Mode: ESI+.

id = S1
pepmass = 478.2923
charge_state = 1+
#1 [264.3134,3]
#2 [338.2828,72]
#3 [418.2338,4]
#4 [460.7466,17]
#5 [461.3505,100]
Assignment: Tentative composition C23H45NO7P+. Much of the strong signal is not assigned to this ion. Retention time: 4770 s. Energy setting: 35.

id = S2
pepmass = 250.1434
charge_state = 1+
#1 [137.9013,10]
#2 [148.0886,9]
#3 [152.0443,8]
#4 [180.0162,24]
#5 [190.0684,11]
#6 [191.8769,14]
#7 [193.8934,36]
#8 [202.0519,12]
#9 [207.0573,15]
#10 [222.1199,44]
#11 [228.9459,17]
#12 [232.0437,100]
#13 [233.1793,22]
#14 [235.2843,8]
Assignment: Tentative composition C14H20NO3+. This scan alone may not settle the call. Much of the strong signal is not assigned to this ion. Retention time: 4703 s. Energy setting: 35.

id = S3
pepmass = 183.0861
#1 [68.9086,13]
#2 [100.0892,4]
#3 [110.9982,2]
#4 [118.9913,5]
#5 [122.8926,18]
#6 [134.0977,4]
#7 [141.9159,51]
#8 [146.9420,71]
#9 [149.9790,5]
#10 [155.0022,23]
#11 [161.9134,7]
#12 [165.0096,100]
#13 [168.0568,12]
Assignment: Tentative composition C6H15O6+. Much of the strong signal is not assigned to this ion. Retention time: 4695 s. Energy setting: 35.

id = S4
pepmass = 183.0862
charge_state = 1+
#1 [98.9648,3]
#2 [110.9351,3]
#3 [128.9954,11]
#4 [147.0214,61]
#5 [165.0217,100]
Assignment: Tentative composition C6H15O6+. Much of the strong signal is not assigned to this ion. Retention time: 4725 s. Energy setting: 35.

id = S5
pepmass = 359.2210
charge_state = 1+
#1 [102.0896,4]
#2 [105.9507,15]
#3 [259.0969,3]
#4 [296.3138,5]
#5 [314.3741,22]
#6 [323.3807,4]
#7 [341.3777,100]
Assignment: Tentative composition C22H31O4+. This scan alone may not settle the call. Much of the strong signal is not assigned to this ion. Retention time: 4713 s. Energy setting: 35.

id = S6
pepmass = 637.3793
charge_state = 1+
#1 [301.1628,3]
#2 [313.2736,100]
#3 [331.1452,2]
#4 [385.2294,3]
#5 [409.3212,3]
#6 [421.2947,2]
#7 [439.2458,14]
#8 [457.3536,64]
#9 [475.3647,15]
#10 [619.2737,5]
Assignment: Tentative composition C31H57O13+. Retention time: 4763 s. Energy setting: 35.
Ranked candidates for C31H56O13 [M+H]+: COC(=O)CCCCCCCC=CCCCCCCC(C)OC1OC(CO)C(O)C(O)C1OC1OC(CO)C(O)C(O)C1O 0.17; COC(=O)CCCCCCCC=CCCCCCCCCOC1OC(CO)C(O)C(O)C1OC1OC(CO)C(O)C(O)C1O 0.12; something else 0.71
Peaks: 475.3647: C26H51O7+ (loss of C5H6O6); 457.3536: C26H49O6+ (loss of C5H8O7); 313.2736: C19H37O3+

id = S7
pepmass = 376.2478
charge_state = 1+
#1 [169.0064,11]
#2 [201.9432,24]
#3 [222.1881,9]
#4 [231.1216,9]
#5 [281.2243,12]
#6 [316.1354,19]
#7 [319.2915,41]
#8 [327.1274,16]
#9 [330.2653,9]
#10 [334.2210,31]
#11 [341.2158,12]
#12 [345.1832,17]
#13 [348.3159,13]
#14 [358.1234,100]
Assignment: Tentative composition C22H34NO4+. This ion alone may not settle the call. Much of the strong signal is not assigned to this ion. Retention time: 4718 s. Energy setting: 35.

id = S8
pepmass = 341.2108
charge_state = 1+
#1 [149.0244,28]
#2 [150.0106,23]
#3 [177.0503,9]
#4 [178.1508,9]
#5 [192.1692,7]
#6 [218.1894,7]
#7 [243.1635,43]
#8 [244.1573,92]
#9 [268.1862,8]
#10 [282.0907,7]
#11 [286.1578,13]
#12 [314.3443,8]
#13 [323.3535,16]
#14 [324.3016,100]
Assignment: Tentative composition C22H29O3+. This ion alone may not settle the call. Much of the strong signal is not assigned to this ion. Retention time: 4722 s. Energy setting: 35.

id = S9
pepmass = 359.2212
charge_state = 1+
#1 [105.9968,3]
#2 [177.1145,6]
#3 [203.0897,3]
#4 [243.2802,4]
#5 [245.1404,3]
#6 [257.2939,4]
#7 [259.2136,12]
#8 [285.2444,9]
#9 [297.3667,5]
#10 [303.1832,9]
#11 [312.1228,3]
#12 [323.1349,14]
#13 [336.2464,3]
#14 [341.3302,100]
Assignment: Tentative composition C22H31O4+. This scan alone may not settle the call. Much of the strong signal is not assigned to this ion. Retention time: 4747 s. Energy setting: 35.

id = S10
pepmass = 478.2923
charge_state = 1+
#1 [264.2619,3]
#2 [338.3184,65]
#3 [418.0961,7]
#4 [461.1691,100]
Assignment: Tentative composition C23H45NO7P+. This scan alone may not settle the call. Much of the strong signal is not assigned to this ion. Retention time: 4774 s. Energy setting: 35.

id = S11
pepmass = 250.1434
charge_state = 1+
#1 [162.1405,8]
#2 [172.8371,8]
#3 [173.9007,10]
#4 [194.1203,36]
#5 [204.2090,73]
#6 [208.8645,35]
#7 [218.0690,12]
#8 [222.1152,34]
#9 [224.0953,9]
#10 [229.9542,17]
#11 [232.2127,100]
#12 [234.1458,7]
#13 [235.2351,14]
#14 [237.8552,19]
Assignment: Tentative composition C14H20NO3+. Much of the strong signal is not assigned to this ion. Retention time: 4699 s. Energy setting: 35.

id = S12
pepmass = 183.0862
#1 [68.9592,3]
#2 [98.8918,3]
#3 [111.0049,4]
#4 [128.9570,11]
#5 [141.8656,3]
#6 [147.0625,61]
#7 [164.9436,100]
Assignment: Tentative composition C6H15O6+. This scan alone may not settle the call. Much of the strong signal is not assigned to this ion. Retention time: 4718 s. Energy setting: 35.

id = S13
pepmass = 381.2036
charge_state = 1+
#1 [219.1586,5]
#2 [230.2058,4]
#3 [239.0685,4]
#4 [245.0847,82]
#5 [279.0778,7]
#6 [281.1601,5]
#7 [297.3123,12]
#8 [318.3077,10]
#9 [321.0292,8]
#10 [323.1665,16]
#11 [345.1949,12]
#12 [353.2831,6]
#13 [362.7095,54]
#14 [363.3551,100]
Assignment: Tentative composition C22H30NaO4+. This ion alone may not settle the call. Much of the strong signal is not assigned to this ion. Retention time: 4726 s. Energy setting: 35.

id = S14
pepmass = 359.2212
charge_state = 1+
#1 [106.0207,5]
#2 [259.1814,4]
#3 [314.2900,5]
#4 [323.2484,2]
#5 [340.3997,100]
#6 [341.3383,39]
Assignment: Tentative composition C22H31O4+. This scan alone may not settle the call. Much of the strong signal is not assigned to this ion. Retention time: 4717 s. Energy setting: 35.

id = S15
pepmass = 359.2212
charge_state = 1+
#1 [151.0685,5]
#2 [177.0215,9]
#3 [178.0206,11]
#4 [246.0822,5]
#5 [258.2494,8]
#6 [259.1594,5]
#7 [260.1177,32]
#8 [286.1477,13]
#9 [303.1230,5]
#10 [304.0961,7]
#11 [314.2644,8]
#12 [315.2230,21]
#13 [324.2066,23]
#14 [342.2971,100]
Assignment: Tentative composition C22H31O4+. This scan alone may not settle the call. Much of the strong signal is not assigned to this ion. Retention time: 4718 s. Energy setting: 35.

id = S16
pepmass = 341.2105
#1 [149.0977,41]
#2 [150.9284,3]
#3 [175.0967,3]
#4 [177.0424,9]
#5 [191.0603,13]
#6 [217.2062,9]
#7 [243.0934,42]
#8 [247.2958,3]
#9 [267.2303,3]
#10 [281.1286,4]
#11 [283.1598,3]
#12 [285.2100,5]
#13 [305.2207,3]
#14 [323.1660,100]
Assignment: Tentative composition C22H29O3+. This ion alone may not settle the call. Much of the strong signal is not assigned to this ion. Retention time: 4748 s. Energy setting: 35.

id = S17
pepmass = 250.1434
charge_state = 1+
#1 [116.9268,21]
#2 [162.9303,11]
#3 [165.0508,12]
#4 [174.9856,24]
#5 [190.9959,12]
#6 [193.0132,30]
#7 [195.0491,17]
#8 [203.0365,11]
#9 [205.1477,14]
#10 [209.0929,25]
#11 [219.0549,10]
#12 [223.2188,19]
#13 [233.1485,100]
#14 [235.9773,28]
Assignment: Tentative composition C14H20NO3+. Much of the strong signal is not assigned to this ion. Retention time: 4683 s. Energy setting: 35.

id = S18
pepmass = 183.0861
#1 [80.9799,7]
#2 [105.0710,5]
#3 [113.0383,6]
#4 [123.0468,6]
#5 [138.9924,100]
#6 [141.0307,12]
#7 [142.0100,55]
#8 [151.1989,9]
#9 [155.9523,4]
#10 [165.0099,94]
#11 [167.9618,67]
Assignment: Tentative composition C6H15O6+. Much of the strong signal is not assigned to this ion. Retention time: 4687 s. Energy setting: 35.

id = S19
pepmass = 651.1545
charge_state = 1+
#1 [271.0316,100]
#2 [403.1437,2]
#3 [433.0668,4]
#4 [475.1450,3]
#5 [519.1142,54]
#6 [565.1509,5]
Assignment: The ion is C29H31O17+. This scan alone may not settle the call. Retention time: 4695 s. Energy setting: 35.

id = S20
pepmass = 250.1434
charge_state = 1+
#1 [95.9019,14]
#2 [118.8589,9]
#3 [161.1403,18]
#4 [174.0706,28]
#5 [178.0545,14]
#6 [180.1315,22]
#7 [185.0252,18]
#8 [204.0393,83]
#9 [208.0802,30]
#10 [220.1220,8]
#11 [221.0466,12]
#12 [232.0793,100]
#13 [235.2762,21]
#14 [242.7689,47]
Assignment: Tentative composition C14H20NO3+. Much of the strong signal is not assigned to this ion. Retention time: 4706 s. Energy setting: 35.

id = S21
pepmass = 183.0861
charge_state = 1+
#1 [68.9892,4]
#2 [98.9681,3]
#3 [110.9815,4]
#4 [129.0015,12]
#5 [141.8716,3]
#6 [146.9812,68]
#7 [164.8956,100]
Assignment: Tentative composition C6H15O6+. Much of the strong signal is not assigned to this ion. Retention time: 4747 s. Energy setting: 35.

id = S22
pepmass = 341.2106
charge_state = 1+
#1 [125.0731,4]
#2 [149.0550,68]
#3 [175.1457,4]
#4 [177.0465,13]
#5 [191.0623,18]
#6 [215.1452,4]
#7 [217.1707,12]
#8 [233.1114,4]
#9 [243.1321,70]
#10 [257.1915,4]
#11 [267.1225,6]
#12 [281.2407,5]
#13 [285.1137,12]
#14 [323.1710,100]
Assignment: Tentative composition C22H29O3+. This ion alone may not settle the call. Much of the strong signal is not assigned to this ion. Retention time: 4713 s. Energy setting: 35.

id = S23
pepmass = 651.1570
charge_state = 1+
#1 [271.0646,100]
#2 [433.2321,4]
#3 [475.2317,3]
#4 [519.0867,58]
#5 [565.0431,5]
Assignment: The ion is C29H31O17+. This scan alone may not settle the call. Retention time: 4699 s. Energy setting: 35.

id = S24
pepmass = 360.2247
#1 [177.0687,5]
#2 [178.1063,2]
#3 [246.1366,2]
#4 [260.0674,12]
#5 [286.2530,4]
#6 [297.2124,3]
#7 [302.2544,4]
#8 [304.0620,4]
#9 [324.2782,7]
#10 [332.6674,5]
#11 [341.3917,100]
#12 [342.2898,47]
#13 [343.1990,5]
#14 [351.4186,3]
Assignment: Tentative composition C22H31O4+. The selected precursor is its M+1 isotope peak. Retention time: 4722 s. Energy setting: 35.

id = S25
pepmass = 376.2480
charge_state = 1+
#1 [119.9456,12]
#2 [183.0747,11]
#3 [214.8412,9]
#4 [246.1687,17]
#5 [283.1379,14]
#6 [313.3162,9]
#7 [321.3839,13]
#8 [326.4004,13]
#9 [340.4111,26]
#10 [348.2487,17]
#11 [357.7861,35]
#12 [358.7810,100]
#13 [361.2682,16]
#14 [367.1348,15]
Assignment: Tentative composition C22H34NO4+. Much of the strong signal is not assigned to this ion. Retention time: 4713 s. Energy setting: 35.

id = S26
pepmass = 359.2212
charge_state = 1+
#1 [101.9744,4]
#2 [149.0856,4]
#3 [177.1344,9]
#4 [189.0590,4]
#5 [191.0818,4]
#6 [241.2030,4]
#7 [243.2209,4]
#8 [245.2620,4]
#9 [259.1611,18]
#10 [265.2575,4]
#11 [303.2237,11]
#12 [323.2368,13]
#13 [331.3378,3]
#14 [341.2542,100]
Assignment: Tentative composition C22H31O4+. This scan alone may not settle the call. Much of the strong signal is not assigned to this ion. Retention time: 4739 s. Energy setting: 35.

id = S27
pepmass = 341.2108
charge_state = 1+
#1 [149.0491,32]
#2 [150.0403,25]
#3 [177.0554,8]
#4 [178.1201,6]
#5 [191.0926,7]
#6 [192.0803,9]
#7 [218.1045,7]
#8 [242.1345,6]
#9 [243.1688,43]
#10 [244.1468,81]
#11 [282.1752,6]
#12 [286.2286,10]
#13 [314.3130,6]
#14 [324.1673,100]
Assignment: Tentative composition C22H29O3+. This ion alone may not settle the call. Much of the strong signal is not assigned to this ion. Retention time: 4725 s. Energy setting: 35.

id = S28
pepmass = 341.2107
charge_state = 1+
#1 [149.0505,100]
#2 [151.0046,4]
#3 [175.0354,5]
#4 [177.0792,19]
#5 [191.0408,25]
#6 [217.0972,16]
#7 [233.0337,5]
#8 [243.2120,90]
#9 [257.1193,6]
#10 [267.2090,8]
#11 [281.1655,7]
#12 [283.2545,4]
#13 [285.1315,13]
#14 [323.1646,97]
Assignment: Tentative composition C22H29O3+. This ion alone may not settle the call. Much of the strong signal is not assigned to this ion. Retention time: 4717 s. Energy setting: 35.

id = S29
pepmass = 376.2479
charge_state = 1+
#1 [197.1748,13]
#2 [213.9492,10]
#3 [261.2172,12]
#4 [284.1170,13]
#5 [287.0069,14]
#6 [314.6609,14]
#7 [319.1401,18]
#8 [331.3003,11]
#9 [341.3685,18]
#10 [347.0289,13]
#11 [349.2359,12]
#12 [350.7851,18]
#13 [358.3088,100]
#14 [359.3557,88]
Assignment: Tentative composition C22H34NO4+. This ion alone may not settle the call. Much of the strong signal is not assigned to this ion. Retention time: 4721 s. Energy setting: 35.

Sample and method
Listed for the study as a whole: Petroselinum crispum, blank sample
Instrument: LTQ-FT (Thermo Fisher Scientific)
Run details: cultivar: Paramount; treatment: greenhouse grown; organism: Petroselinum crispum
Title: LC-MS analysis of parsley
Accession: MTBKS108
